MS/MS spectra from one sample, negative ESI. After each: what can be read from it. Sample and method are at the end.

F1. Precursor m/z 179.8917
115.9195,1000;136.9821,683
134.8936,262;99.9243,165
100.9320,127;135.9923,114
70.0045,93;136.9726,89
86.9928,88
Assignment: Likely inorganic or metal-containing ion. Confidence 0.80. Elutes at 4.5 min. CE 21.5.

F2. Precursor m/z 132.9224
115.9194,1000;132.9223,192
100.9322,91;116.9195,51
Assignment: Likely inorganic or metal-containing ion. This scan alone may not settle the call. Confidence 0.78. Elutes at 4.5 min. CE 21.5.

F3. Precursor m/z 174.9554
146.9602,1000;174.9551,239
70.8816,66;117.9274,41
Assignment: Likely inorganic or metal-containing ion. Confidence 0.80. Elutes at 4.5 min. CE 21.5.

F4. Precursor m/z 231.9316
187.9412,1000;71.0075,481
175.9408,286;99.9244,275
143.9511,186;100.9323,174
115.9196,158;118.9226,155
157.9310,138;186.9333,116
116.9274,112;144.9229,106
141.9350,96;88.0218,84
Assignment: Likely inorganic or metal-containing ion. Confidence 0.80. Elutes at 4.5 min. CE 21.5.

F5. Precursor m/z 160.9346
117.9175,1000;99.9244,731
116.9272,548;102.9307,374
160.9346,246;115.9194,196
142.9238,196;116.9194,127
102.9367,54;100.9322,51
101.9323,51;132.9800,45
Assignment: Likely inorganic or metal-containing ion. Confidence 0.80. The spectrum may be mixed. Elutes at 4.5 min. CE 21.5.

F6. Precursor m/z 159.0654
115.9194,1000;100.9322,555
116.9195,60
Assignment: Likely inorganic or metal-containing ion. Confidence 0.80. The spectrum may be mixed. Elutes at 4.5 min. CE 21.5.

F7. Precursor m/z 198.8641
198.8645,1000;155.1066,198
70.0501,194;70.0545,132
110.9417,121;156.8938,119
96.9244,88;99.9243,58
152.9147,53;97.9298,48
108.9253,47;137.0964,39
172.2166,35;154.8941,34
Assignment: Likely inorganic or metal-containing ion. Confidence 0.80. The spectrum may be mixed. Elutes at 4.5 min. CE 21.5.

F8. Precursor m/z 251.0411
129.0184,1000 (C5H5O4- (loss of C3H6O5));87.1133,223
207.8954,219;99.0076,213
83.9683,143
Assignment: Ion formula probably C8H11O9-. This scan alone may not settle the call. Confidence 0.76. Elutes at 4.5 min. CE 21.5.

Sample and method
Source: Solanum lycopersicum
Acquired on: Thermo Q Exactive Plus Orbitrap
Preparation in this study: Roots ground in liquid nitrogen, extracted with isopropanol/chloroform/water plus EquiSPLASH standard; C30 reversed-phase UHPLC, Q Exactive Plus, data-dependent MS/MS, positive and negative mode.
Sample metadata: strain: Moneymaker; treatment: hypoxia (48 h waterlogging); method: C30 reversed phase, negative mode; material: roots; extract: isopropanol/chloroform/methanol lipid extraction
Project: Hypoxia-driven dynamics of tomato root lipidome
